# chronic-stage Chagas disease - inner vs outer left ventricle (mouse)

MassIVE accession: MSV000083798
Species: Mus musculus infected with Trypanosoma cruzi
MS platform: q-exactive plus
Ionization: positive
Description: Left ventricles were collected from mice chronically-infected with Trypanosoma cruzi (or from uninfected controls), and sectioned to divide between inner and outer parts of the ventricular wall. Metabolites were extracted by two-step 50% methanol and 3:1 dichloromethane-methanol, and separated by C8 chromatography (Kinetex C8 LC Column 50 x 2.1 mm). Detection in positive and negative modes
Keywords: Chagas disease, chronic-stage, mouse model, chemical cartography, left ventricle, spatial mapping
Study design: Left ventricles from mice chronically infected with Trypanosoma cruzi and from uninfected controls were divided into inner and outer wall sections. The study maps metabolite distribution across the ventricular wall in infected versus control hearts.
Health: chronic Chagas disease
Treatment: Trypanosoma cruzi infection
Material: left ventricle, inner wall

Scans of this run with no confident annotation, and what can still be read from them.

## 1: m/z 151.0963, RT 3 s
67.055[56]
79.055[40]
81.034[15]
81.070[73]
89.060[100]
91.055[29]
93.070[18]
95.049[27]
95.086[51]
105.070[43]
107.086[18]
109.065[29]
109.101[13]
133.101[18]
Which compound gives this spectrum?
Assigned ions: 89.060 C4H9O2+, 67.055 C5H7+. Tentatively Triethylene glycol, OCCOCCOCCO or a related isomer (C6H14O4, [M+H]+).

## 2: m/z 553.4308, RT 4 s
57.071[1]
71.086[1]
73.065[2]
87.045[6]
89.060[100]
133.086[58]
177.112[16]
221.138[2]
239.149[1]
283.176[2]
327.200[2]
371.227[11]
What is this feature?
Main product ions: 371.227 C16H35O9+, 89.060 C4H9O2+. C29H61O9+; most likely C29H60O9 as [M+H]+. No structure assigned. Estimated probability 0.82.
Chance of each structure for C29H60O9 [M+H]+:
- 14% CCCCCCCCCCCC(C)OCCOCCOCCOCCOCCOCCOCCOCCO
- 11% CCCCCCCCCCCCCOCCOCCOCCOCCOCCOCCOCCOCCO
- 75% other

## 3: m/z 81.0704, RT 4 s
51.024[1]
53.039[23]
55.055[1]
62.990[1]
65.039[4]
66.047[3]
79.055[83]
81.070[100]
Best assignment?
Losses from the precursor: C2H4 to 53.039. Small ions: 79.055 C6H7+, 53.039 C4H5+.

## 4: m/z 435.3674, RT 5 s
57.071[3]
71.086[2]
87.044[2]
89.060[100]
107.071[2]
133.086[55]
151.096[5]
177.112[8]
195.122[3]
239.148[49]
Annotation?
Peaks explained: 239.148 C10H23O6+, 151.096 C6H15O4+. Tentatively CCCCCCCCCCCCCCOCCOCCOCCOCCOCCO or a related isomer (C24H50O6, [M+H]+). Estimated probability 0.52.
Chance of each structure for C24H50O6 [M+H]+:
- 33% CCCCCCCCCCCCCCOCCOCCOCCOCCOCCO
- 3% CCCCCCCCCCCCC(C)OCCOCCOCCOCCOCCO (in silico)
- 64% other

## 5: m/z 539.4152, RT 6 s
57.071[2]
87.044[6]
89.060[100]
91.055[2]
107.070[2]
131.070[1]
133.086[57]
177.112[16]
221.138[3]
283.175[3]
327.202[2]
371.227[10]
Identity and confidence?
Fragment formulas: 371.227 C16H35O9+, 89.060 C4H9O2+, 87.044 C4H7O2+. Tentatively Octaethylene glycol monododecyl ether, CCCCCCCCCCCCOCCOCCOCCOCCOCCOCCOCCOCCO or a related isomer (C28H58O9, [M+H]+). Estimated probability 0.52.
Chance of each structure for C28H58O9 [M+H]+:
- 46% Octaethylene glycol monododecyl ether, CCCCCCCCCCCCOCCOCCOCCOCCOCCOCCOCCOCCO
- 54% other

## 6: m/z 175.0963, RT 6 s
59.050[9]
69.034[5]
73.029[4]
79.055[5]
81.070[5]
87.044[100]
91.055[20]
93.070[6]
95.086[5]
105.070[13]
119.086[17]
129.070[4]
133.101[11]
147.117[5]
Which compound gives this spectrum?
Assigned ions: 91.055 C7H7+, 87.044 C4H7O2+. C8H15O4+; most likely C8H14O4 as [M+H]+. No structure assigned. Estimated probability 0.80.

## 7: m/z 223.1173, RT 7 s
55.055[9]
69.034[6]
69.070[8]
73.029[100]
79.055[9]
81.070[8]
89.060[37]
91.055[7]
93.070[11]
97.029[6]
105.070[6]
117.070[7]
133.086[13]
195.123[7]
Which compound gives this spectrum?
Fragments: 93.070 C7H9+, 89.060 C4H9O2+, 73.029 C3H5O2+. Tentatively 2-[2-[2-(2-hydroxyethoxy)ethoxy]ethoxy]ethyl formate, O=COCCOCCOCCOCCO or a related isomer (C9H18O6, [M+H]+). Estimated probability 0.52.
Chance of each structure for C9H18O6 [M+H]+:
- 41% 2-[2-[2-(2-hydroxyethoxy)ethoxy]ethoxy]ethyl formate, O=COCCOCCOCCOCCO
- 59% other

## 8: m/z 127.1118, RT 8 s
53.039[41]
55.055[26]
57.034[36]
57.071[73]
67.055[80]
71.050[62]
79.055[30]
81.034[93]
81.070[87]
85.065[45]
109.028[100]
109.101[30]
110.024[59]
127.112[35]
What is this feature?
Losses from the precursor: H2O to 109.101, C3H6 to 85.065, C2H6O to 81.070, C4H8 to 71.050. Assigned ions: 81.070 C6H9+, 67.055 C5H7+. C8H15O+; most likely C8H14O as [M+H]+. No structure assigned. Estimated probability 0.93.
Chance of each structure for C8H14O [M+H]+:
- 27% Oct-1-en-3-one, C=CC(=O)CCCCC
- 5% 3-ethenylhex-1-en-3-ol, C=CC(O)(C=C)CCC
- 4% octa-1,5-dien-4-ol, C=CCC(O)C=CCC
- 4% 4-methylhepta-1,6-dien-4-ol, C=CCC(C)(O)CC=C
- 60% other

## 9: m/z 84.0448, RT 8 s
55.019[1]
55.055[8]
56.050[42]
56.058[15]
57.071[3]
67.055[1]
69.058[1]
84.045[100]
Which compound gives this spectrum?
Losses from the precursor: CO to 56.050. Small ions: 56.050 C3H6N+.

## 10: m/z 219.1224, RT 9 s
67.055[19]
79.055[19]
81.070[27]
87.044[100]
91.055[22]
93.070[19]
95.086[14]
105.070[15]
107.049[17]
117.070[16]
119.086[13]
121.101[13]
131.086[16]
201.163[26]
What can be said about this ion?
Assigned ions: 93.070 C7H9+, 91.055 C7H7+, 87.044 C4H7O2+, 81.070 C6H9+, 79.055 C6H7+, 67.055 C5H7+. C10H19O5+; most likely C10H18O5 as [M+H]+. No structure assigned. Estimated probability 0.72.

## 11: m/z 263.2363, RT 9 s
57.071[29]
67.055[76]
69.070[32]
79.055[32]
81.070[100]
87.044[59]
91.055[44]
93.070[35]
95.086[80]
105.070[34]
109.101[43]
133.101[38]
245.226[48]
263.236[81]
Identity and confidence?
Losses from the precursor: H2O to 245.226. Fragments: 95.086 C7H11+, 81.070 C6H9+, 67.055 C5H7+. Composition C18H31O+; not identified further. Estimated probability 1.00.

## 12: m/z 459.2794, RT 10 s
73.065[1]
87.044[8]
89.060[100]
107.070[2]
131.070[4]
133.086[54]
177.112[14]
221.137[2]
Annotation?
Main product ions: 89.060 C4H9O2+, 87.044 C4H7O2+. [M+H]+ of C20H42O11; probably decaethylene glycol, OCCOCCOCCOCCOCCOCCOCCOCCOCCOCCO or a near isomer. Likely class: Organooxygen compounds. Estimated probability 0.88.
Chance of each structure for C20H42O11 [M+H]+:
- 46% decaethylene glycol, OCCOCCOCCOCCOCCOCCOCCOCCOCCOCCO
- 54% other

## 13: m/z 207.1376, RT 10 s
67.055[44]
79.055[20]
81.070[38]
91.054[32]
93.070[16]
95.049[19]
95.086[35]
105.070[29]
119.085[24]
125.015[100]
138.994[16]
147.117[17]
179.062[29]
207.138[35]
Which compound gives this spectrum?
Losses from the precursor: C2H4O2 to 147.117. Composition C13H19O2+; not identified further. A better scan would help confirm this. Estimated probability 0.98.

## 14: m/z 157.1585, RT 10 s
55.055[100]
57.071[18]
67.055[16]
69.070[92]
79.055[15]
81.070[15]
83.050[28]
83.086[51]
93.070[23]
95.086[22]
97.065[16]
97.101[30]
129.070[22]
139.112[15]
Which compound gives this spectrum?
Peaks explained: 97.101 C7H13+, 95.086 C7H11+, 83.086 C6H11+, 69.070 C5H9+, 57.071 C4H9+, 55.055 C4H7+. C10H21O+; most likely C10H20O as [M+H]+. No structure assigned. Estimated probability 0.97.

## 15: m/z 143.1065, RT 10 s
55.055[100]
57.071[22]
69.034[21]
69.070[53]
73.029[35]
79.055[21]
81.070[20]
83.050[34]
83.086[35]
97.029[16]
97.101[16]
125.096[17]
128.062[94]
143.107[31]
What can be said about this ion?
Losses from the precursor: H2O to 125.096, CH2O2 to 97.101, C2H4O2 to 83.086. Fragment formulas: 83.086 C6H11+, 69.070 C5H9+, 55.055 C4H7+. C8H15O2+; most likely C8H14O2 as [M+H]+. No structure assigned. Likely class: Lactones. Estimated probability 0.72.
Chance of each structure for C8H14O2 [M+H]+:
- 20% gamma-Octanolactone, CCCCC1CCC(=O)O1
- 15% CCCC1CCCC(=O)O1
- 3% 5-butan-2-yloxolan-2-one, CCC(C)C1CCC(=O)O1
- 62% other

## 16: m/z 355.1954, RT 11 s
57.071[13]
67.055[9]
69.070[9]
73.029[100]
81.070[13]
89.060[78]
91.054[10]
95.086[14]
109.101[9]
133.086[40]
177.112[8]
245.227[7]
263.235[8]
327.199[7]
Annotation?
Fragments: 89.060 C4H9O2+, 73.029 C3H5O2+. C15H31O9+; most likely C15H30O9 as [M+H]+. No structure assigned. Estimated probability 0.87.
Chance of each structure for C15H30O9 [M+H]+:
- 13% O=COCCOCCOCCOCCOCCOCCOCCO (in silico)
- 7% O=C(O)CCOCCOCCOCCOCCOCCOCCO
- 80% other

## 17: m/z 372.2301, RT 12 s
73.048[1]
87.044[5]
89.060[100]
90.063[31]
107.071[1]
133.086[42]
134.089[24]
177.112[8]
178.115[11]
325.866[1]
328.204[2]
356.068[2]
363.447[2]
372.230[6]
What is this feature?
Small ions: 89.060 C4H9O2+, 87.044 C4H7O2+. Possible markers: 89.060 (polyethylene glycol unit).

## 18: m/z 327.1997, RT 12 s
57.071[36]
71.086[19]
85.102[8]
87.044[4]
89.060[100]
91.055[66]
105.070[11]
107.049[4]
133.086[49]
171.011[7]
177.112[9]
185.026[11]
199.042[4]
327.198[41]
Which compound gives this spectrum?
[M+H]+ of C14H30O8; probably heptaethylene glycol, OCCOCCOCCOCCOCCOCCOCCO or a near isomer. Estimated probability 0.77.
Chance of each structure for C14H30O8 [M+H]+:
- 41% heptaethylene glycol, OCCOCCOCCOCCOCCOCCOCCO
- 59% other

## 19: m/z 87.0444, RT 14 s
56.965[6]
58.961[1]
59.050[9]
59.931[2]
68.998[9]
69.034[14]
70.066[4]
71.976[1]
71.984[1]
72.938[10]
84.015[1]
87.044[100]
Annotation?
Losses from the precursor: H2O to 69.034, CO to 59.050. Small ions: 69.034 C4H5O+, 59.050 C3H7O+.

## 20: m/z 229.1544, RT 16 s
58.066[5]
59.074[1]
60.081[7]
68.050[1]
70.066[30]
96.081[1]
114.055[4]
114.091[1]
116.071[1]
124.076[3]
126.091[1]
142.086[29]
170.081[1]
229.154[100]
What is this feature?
Fragment formulas: 142.086 C7H12NO2+, 70.066 C4H8N+, 60.081 C3H10N+. Likely Tmap, CC(C(=O)N1CCCC1C(=O)[O-])[N+](C)(C)C (C11H21N2O3, [M]+). Likely class: Carboxylic acids and derivatives. Estimated probability 0.70.
Chance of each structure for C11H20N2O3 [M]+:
- 70% Tmap, CC(C(=O)N1CCCC1C(=O)[O-])[N+](C)(C)C
- 30% other

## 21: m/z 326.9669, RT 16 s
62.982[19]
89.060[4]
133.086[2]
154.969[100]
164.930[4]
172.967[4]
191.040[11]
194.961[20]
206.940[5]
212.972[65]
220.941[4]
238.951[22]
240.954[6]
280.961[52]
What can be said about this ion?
Reads as inorganic or metal-containing ion. Estimated probability 0.80.

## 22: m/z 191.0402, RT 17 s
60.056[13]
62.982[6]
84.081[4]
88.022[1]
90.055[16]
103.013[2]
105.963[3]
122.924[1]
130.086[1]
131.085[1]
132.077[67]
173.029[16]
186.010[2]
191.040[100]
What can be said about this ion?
Losses from the precursor: H2O to 173.029.

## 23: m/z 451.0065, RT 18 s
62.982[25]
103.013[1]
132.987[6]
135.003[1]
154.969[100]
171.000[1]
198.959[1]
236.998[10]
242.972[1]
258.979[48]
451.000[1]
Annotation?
Reads as inorganic or metal-containing ion. Estimated probability 0.80.

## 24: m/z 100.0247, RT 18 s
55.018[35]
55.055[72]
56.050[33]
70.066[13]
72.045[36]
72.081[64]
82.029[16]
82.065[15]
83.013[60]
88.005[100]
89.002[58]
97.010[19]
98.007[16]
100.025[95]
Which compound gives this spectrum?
No annotation.

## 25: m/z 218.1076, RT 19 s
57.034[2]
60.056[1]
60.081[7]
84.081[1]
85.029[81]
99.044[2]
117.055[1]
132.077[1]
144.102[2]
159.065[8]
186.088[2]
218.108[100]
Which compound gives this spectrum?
Small ions: 60.081 C3H10N+.

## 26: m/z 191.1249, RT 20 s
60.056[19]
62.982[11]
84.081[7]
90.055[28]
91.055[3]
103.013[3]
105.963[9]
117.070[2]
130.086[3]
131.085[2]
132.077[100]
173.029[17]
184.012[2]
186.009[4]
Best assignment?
Not annotated.

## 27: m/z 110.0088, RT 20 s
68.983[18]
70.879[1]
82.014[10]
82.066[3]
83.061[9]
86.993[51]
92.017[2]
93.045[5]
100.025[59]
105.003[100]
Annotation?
Reads as magnesium adduct ion (MgC3H4NO2+). Estimated probability 0.96.

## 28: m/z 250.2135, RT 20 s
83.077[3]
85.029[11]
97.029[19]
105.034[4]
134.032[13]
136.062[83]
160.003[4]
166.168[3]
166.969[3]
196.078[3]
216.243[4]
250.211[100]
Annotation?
Unknown.

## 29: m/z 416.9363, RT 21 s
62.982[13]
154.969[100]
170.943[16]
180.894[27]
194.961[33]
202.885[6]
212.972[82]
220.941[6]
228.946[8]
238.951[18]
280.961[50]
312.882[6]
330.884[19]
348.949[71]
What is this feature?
Reads as inorganic or metal-containing ion. Estimated probability 0.80.
